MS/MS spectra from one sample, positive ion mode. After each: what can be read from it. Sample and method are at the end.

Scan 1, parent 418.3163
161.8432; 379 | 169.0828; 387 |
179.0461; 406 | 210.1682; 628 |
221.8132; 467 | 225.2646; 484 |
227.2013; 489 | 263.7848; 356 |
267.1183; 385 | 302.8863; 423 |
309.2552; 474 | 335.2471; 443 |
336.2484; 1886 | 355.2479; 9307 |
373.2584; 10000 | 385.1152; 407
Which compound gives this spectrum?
Formula: undetermined. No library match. Retention 4065 s.

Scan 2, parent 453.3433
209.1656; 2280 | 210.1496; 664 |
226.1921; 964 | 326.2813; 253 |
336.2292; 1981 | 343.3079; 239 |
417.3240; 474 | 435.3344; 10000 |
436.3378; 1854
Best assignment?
Formula: undetermined. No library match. Retention 4072 s.

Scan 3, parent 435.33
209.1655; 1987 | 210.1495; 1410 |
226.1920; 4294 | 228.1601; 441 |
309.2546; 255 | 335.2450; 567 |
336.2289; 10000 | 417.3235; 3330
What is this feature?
Formula: undetermined. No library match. Retention 4073 s.

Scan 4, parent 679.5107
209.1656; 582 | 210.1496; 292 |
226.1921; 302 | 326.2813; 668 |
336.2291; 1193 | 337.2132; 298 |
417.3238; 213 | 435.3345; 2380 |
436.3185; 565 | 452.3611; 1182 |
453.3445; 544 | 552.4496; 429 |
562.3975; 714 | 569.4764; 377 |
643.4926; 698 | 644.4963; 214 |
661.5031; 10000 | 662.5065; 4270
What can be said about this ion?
Formula: undetermined. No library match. Retention 4099 s.

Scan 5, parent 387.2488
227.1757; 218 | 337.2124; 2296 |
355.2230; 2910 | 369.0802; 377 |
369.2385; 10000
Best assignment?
Formula: undetermined. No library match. Retention 4100 s.

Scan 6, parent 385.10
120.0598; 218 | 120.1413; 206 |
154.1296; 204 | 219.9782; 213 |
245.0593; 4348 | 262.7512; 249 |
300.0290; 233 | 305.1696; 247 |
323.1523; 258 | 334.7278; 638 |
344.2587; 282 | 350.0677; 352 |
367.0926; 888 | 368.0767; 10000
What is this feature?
Formula: undetermined. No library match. Retention 4101 s.

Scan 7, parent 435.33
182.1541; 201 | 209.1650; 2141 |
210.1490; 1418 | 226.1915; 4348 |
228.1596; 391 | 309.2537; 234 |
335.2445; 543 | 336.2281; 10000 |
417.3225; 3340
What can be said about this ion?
Formula: undetermined. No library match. Retention 4136 s.

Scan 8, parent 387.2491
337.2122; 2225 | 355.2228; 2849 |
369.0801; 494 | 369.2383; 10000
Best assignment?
Formula: undetermined. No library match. Retention 4164 s.

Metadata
Source given for the study: environmental samples
Acquired on: LTQ Orbitrap Velos Pro
Treatment: DBNPA biocide
Microcosm type: biotic
Setting: Laurel stream
Time: day 14
Material: stream water
Health: hydraulic fracturing impacted
Project: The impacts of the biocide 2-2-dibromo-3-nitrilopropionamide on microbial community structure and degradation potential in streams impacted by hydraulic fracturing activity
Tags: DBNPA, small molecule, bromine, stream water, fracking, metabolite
